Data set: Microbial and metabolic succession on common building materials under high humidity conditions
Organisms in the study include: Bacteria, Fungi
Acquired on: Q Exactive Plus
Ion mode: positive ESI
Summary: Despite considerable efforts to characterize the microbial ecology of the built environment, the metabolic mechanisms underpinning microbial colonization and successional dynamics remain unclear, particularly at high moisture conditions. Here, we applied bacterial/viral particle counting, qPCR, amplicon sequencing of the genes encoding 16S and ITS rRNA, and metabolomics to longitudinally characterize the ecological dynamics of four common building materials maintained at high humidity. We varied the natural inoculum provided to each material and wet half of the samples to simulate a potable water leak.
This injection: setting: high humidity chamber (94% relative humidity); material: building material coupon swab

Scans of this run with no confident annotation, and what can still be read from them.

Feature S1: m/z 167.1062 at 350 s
mz=81.070 int=454 <C6H9+ loss of C4H6O2>; mz=93.070 int=389 <C7H9+ loss of C3H6O2>; mz=95.086 int=256 <C7H11+ loss of C3H4O2>; mz=107.086 int=999 <C8H11+ loss of C2H4O2>; mz=109.065 int=364 <C7H9O+ loss of C3H6O>; mz=109.101 int=372 <C8H13+ loss of C2H2O2>; mz=123.117 int=520 <C9H15+ loss of CO2>; mz=128.951 int=261; mz=133.101 int=343; mz=151.112 int=336
ID: Likely formula C10H14O2 ([M+H]+, ion C10H15O2+).
Structure candidates for C10H14O2 [M+H]+, most likely first: Nepetalactone, CC1=COC(=O)C2C(C)CCC12, p=0.07; Wine lactone, CC1=CC2OC(=O)C(C)C2CC1, p=0.04; other, p=0.89

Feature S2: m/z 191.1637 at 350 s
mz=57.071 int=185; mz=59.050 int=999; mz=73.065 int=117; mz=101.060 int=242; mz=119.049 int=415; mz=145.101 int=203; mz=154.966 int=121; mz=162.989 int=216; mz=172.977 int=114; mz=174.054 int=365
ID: Likely formula C10H22O3 ([M+H]+, ion C10H23O3+). Much of the strong signal is not assigned to this ion.

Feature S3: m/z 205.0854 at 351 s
mz=57.070 int=116 <C4H9+>; mz=87.044 int=174 <C4H7O2+>; mz=96.961 int=35; mz=109.102 int=34; mz=113.964 int=90; mz=135.945 int=53; mz=141.959 int=25; mz=145.930 int=46; mz=149.023 int=999 <C8H5O3+ loss of C4H8>; mz=163.940 int=217
ID: Composition C12H13O3+; not identified further. A better scan would help confirm this.
Structure candidates for C12H14O4 [M+H-H2O]+, most likely first: Monobutyl phthalate, CCCCOC(=O)c1ccccc1C(=O)O, p=0.15; Diethyl phthalate, CCOC(=O)c1ccccc1C(=O)OCC, p=0.03; other, p=0.82

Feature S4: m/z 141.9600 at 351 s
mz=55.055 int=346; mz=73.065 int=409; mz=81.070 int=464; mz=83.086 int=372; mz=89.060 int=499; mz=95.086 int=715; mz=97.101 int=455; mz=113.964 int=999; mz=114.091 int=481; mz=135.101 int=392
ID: Unassigned.

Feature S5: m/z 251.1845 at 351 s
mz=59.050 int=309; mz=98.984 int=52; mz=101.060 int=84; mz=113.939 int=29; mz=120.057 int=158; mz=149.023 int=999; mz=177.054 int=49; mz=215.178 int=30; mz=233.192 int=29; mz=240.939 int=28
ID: Best ion formula, uncertain: C12H27O5+. The call may need more than this one scan. Much of the strong signal is not assigned to this ion.

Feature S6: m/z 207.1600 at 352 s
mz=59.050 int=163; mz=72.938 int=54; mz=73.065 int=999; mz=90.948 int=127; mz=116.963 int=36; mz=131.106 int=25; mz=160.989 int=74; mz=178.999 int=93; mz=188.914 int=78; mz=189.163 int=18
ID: Small ions: 73.065 C4H9O+, 59.050 C3H7O+.

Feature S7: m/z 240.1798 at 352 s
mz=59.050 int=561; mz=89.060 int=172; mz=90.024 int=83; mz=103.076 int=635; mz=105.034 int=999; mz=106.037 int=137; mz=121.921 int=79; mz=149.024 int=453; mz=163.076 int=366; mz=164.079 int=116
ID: Composition C10H26NO5+; not identified further.

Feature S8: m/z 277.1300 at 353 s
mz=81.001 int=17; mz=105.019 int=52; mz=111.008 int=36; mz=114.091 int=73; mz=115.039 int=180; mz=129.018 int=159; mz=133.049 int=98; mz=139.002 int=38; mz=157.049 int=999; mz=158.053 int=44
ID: Small ions: 115.039 C5H7O3+, 105.019 C3H5O4+.
